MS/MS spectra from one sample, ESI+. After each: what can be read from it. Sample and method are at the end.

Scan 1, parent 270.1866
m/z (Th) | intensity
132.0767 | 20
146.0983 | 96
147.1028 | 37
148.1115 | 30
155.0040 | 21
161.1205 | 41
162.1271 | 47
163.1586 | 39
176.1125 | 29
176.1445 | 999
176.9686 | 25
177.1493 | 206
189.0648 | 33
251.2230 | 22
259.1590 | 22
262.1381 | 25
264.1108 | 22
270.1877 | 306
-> Tentative formulas, best first: C18H24NO+ (29% of fragment height). Elutes at 5.9 min.

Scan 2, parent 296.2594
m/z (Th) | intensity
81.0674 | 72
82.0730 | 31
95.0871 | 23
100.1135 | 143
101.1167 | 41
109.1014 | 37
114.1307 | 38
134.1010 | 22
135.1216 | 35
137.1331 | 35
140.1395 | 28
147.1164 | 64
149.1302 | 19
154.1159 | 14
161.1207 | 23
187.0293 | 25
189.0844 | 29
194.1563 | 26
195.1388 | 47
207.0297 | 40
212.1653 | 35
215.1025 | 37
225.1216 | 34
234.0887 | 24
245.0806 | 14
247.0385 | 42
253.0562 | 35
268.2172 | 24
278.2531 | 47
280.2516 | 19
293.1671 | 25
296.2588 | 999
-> Tentative composition C18H34NO2+. Elutes at 6.0 min.

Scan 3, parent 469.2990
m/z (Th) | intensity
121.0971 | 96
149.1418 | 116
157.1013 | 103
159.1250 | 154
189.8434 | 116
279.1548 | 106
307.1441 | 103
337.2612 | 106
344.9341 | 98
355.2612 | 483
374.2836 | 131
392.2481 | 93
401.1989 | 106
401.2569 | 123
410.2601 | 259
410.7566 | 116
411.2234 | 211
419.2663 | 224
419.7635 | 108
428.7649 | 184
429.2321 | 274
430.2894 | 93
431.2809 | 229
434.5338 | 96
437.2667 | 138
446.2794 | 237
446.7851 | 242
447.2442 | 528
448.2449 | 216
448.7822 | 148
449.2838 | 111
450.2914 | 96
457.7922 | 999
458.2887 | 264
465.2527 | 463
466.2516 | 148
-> Fragments with one fitting formula: 157.1013 C12H13+, 121.0971 C4H13N2O2+. Elutes at 6.0 min.

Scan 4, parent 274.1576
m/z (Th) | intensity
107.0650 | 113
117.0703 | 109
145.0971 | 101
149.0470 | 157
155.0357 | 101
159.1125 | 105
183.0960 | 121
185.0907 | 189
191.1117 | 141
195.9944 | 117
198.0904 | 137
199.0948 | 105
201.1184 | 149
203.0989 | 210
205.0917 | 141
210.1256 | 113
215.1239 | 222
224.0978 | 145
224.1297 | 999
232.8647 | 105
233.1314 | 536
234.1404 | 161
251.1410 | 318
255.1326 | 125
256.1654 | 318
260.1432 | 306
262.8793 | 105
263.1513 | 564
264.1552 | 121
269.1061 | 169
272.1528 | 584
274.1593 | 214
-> Fragments with one fitting formula: 145.0971 C6H13N2O2+, 117.0703 C9H9+. Elutes at 6.2 min.

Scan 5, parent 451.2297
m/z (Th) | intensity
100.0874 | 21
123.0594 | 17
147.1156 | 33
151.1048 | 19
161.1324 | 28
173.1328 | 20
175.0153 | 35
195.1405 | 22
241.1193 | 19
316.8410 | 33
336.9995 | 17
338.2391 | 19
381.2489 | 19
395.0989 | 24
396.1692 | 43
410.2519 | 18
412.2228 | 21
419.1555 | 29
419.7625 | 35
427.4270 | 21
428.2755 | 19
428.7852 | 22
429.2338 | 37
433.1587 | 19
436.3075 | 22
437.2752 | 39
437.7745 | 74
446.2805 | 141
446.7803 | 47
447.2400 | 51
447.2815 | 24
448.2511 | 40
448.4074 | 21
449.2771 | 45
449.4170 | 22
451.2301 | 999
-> Fragments with one fitting formula: 173.1328 C13H17+, 161.1324 C12H17+, 100.0874 C4H10N3+. Elutes at 6.2 min.

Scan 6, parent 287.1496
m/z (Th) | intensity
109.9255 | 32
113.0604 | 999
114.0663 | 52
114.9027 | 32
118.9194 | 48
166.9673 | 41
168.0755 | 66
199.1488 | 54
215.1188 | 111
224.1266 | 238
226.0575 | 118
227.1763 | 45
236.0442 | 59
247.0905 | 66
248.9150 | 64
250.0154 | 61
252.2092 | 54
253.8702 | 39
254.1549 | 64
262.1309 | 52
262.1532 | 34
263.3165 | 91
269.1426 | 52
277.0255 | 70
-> Tentative composition C14H23O6+. Another ion of the same compound would help confirm this. Elutes at 6.3 min.
Peaks: 113.0604 C6H9O2+

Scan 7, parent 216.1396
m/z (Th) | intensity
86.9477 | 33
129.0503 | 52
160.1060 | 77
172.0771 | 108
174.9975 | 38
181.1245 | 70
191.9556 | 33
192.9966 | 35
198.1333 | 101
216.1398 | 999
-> Tentative composition C14H18NO+. A better scan would help confirm this. Elutes at 6.6 min.

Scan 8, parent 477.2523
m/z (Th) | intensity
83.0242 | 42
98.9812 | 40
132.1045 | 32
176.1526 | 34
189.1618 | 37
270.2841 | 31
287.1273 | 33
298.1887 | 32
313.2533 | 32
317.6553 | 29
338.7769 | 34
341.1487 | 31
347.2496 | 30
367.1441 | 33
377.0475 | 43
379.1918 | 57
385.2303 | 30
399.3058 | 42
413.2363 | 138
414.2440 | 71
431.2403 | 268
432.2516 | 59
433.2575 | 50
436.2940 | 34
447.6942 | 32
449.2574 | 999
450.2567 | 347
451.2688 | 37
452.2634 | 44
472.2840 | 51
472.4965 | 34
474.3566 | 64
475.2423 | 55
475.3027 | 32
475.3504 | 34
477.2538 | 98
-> Neutral losses: CO to 449.2574, CH2O2 + H2O to 413.2363. Elutes at 6.7 min.

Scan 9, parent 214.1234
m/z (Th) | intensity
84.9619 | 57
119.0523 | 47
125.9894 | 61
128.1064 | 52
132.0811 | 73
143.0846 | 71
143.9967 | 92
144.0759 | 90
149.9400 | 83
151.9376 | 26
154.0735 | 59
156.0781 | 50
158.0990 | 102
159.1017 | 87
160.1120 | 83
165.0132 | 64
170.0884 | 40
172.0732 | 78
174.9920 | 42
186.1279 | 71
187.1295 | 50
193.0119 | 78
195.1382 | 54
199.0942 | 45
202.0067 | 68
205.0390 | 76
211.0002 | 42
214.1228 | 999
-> Tentative composition C14H16NO+. Elutes at 6.7 min.

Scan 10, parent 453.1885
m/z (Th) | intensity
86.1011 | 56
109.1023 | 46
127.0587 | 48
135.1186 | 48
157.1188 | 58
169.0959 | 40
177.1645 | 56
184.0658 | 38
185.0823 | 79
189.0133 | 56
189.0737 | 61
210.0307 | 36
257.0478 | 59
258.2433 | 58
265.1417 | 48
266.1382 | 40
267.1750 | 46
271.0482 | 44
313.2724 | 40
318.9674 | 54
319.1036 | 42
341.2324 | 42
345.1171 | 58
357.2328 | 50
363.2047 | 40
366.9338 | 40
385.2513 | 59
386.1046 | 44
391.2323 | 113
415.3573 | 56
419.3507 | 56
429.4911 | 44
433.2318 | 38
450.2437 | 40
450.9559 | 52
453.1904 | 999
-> The ion is C24H30NaO7+. Another ion of the same compound would help confirm this. Elutes at 6.9 min.

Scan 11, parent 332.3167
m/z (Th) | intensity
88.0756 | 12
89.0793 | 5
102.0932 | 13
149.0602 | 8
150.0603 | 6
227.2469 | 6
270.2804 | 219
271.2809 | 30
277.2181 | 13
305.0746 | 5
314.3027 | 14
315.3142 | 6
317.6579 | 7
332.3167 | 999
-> The ion is C19H42NO3+. A better scan would help confirm this. Elutes at 7.0 min.
Peaks: 88.0756 C4H10NO+; 270.2804 C17H36NO+ (C2H6O2 lost); 332.3167 precursor

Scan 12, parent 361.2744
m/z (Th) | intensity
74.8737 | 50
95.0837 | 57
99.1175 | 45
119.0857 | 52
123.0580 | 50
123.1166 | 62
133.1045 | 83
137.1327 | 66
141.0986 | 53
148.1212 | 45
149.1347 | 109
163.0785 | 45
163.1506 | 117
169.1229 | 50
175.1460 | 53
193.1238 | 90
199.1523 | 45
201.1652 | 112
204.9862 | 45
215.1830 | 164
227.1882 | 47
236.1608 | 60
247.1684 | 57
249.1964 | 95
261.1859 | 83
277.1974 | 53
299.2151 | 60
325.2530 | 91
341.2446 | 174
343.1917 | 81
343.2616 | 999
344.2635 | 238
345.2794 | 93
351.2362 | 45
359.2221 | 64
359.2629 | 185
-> The ion is C23H37O3+. Elutes at 7.1 min.

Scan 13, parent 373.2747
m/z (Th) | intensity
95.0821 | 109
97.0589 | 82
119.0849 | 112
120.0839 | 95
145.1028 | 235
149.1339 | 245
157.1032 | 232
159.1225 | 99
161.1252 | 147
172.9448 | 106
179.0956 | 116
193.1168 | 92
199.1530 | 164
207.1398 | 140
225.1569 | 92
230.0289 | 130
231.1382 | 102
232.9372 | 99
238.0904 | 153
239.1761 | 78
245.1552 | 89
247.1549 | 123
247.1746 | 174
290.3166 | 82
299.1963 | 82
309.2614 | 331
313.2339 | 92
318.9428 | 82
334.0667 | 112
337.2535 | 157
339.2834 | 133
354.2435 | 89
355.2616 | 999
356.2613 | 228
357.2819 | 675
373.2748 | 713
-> The ion is C24H37O3+. Elutes at 7.1 min.

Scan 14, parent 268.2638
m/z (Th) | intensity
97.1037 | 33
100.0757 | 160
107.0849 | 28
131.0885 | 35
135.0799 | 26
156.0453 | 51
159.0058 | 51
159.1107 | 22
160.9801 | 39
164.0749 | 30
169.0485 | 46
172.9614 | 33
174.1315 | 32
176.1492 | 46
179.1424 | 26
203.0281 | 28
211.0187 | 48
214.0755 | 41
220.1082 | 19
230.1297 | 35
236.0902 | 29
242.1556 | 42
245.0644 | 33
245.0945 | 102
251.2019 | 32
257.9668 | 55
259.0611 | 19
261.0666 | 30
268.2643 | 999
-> Tentative composition C17H34NO+. Elutes at 7.1 min.

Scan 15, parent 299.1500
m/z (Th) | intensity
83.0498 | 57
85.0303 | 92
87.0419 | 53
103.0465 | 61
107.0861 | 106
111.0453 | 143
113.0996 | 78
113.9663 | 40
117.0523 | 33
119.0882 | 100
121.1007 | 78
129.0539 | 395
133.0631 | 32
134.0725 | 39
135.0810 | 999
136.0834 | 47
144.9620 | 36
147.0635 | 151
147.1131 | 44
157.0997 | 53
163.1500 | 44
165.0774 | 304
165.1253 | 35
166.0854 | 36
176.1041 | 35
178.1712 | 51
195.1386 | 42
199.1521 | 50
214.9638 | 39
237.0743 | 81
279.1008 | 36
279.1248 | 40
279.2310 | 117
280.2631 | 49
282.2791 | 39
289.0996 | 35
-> Fragments with one fitting formula: 135.0810 C9H11O+, 107.0861 C8H11+, 83.0498 C5H7O+. Elutes at 7.3 min.

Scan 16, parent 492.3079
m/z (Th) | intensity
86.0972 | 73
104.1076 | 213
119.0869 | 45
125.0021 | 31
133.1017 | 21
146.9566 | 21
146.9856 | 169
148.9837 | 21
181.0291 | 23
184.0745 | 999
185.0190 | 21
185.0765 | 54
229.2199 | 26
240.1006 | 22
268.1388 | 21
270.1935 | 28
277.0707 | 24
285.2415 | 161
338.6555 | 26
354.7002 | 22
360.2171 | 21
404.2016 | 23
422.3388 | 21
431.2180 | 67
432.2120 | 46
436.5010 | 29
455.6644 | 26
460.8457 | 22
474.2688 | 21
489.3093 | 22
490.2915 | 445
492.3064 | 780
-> Fragments with one fitting formula: 104.1076 C5H14NO+, 86.0972 C5H12N+. Often a marker: 104.1076 (choline); isomers are possible. Elutes at 7.3 min.

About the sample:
Species: Mus musculus
MS platform: Bruker impact HD (Q-TOF)
Time: embryonic day 17.5
Material: colon
Study: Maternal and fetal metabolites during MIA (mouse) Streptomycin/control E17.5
